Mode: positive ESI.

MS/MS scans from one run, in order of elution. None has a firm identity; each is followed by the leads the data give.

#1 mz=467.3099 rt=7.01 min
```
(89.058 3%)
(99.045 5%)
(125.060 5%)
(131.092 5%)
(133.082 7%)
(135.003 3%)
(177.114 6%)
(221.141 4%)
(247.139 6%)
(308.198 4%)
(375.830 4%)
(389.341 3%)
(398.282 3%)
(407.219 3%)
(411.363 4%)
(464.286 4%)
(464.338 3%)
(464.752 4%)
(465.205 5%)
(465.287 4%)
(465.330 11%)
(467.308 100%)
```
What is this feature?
Fragments with one fitting formula: 125.060 C7H9O2+, 99.045 C5H7O2+. No formula scored well. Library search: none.

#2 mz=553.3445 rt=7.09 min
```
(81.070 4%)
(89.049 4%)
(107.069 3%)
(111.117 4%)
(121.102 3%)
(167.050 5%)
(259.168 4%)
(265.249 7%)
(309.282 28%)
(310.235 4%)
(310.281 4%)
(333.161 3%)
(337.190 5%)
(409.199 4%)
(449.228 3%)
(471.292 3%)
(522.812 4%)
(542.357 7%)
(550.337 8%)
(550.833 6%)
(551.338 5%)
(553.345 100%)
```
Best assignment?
Fragments with one fitting formula: 111.117 C8H15+, 107.069 C4H11O3+, 81.070 C6H9+. No formula scored well. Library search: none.

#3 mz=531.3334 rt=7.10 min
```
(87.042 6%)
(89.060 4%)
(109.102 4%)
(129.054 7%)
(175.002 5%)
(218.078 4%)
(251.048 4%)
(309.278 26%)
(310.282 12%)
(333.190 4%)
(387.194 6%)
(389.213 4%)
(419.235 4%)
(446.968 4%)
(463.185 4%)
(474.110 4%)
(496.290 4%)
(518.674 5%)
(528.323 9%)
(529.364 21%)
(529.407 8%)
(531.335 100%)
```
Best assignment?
Fragments with one fitting formula: 89.060 C4H9O2+. No formula scored well. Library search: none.

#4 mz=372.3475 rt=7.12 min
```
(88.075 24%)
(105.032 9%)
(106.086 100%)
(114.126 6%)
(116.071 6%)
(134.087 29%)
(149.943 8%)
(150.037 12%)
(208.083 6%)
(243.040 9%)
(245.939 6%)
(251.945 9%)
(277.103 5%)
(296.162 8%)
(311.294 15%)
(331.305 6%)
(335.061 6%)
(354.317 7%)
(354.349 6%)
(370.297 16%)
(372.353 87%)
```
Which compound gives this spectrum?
Fragments with one fitting formula: 116.071 C5H10NO2+, 106.086 C4H12NO2+, 88.075 C4H10NO+. Formula candidates: C22H46NO3+, score 0.33. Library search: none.

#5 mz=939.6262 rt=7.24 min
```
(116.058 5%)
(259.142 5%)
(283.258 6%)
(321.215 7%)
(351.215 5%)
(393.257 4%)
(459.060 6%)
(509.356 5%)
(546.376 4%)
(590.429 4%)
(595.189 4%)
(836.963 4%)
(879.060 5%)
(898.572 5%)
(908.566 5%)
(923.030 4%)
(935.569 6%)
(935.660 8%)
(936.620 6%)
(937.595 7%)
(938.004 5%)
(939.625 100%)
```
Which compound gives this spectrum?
Best ion formula, uncertain: C46H92NaO17+. This scan alone may not settle the call.

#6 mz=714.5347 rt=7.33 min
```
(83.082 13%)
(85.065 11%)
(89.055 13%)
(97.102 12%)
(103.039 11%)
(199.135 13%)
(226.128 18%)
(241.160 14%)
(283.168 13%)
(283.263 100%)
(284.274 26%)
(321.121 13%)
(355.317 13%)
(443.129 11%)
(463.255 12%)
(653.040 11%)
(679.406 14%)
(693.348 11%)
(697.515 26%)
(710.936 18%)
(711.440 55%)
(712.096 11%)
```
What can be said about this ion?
Ion formula C36H76NO12+; adduct and structure open. This scan alone may not settle the call.

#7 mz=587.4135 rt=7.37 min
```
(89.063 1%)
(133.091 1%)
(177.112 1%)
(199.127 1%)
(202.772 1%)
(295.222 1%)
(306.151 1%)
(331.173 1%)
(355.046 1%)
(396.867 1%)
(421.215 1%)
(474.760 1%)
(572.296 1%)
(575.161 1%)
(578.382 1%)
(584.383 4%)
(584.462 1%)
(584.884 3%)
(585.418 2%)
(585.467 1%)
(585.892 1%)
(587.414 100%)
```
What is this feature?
Best ion formula, uncertain: C30H60NaO9+. This scan alone may not settle the call.

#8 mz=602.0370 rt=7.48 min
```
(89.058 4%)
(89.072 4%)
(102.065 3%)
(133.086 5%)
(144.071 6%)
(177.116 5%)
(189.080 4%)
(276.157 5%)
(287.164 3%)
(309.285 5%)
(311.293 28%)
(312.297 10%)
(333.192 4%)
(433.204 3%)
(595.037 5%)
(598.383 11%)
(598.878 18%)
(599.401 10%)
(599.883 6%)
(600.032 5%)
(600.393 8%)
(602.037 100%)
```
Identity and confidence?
Fragments with one fitting formula: 133.086 C6H13O3+, 102.065 C3H8N3O+. No formula scored well. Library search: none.

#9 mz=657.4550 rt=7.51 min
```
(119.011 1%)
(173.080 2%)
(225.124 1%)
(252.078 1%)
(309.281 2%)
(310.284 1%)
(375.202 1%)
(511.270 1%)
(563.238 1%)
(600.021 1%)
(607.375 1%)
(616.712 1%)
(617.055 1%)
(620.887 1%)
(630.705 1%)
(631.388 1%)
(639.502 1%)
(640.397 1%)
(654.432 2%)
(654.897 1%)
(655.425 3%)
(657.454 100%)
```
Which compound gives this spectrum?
Best ion formula, uncertain: C34H66NaO10+. This scan alone may not settle the call.

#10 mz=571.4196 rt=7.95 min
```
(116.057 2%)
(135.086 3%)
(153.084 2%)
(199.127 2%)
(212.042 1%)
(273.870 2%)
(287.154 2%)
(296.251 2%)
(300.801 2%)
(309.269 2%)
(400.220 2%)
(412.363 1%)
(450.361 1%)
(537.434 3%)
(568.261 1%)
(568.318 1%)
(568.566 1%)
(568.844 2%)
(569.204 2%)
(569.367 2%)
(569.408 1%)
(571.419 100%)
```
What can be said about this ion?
Best ion formula, uncertain: C30H60NaO8+. Another ion of the same compound would help confirm this.

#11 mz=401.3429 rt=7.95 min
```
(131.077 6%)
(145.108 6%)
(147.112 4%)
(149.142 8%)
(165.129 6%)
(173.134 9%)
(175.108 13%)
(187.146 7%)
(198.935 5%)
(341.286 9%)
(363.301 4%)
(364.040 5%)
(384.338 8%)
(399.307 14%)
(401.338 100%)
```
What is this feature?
Ion formula C27H45O2+; adduct and structure open. This scan alone may not settle the call.

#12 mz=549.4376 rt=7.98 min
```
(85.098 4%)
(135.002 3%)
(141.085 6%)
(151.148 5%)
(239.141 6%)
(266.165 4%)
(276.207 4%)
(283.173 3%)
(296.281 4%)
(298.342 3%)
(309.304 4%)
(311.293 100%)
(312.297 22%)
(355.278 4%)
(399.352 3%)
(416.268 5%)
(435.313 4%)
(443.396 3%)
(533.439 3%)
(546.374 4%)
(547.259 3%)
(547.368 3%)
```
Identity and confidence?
Likely formula C30H60O8 ([M+H]+, ion C30H61O8+). This scan alone may not settle the call. (p = 0.72).
Peak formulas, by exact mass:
151.148: C11H19+
311.293: C20H39O2+
Chance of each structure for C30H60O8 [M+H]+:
CCCCCCCCCCCCCCCCCC(=O)OCCOCCOCCOCCOCCOCCO: 0.23
other: 0.77

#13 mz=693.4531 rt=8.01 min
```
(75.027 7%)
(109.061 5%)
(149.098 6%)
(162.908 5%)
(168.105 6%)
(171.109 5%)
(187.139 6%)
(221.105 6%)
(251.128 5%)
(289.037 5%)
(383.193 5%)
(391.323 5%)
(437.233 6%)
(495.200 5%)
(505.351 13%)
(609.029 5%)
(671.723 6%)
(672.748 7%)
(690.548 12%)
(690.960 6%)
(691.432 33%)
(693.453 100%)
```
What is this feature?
Ion formula C37H66NaO10+; adduct and structure open. This scan alone may not settle the call.

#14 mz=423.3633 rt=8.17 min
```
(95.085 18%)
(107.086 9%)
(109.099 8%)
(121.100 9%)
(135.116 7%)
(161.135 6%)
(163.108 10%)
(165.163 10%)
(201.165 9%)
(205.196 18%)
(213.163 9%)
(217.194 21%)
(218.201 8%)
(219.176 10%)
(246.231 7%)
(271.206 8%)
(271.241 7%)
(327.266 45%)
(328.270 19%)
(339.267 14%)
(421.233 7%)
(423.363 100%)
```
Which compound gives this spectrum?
Ion formula C30H47O+; adduct and structure open. This scan alone may not settle the call.

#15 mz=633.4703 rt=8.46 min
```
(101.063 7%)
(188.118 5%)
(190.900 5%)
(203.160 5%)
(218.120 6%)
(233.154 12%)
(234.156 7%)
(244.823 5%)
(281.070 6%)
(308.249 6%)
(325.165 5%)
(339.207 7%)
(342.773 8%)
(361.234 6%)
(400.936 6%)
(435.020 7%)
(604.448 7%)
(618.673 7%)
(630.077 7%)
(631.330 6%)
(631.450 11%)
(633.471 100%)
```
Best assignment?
Best ion formula, uncertain: C38H65O7+. This scan alone may not settle the call.

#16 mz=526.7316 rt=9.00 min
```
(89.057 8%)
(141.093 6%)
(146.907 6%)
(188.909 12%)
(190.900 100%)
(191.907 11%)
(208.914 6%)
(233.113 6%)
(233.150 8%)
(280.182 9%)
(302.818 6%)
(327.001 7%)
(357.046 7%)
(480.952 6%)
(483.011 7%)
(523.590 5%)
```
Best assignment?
Reads as inorganic or metal-containing ion. This scan alone may not settle the call. (p = 0.78)

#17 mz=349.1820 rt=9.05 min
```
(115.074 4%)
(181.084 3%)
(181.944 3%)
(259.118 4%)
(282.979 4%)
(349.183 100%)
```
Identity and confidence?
Best ion formula, uncertain: C14H30NaO8+. This scan alone may not settle the call.

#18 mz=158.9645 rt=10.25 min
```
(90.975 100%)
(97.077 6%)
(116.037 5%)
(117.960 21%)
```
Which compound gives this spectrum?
Reads as inorganic or metal-containing ion. (p = 0.65)
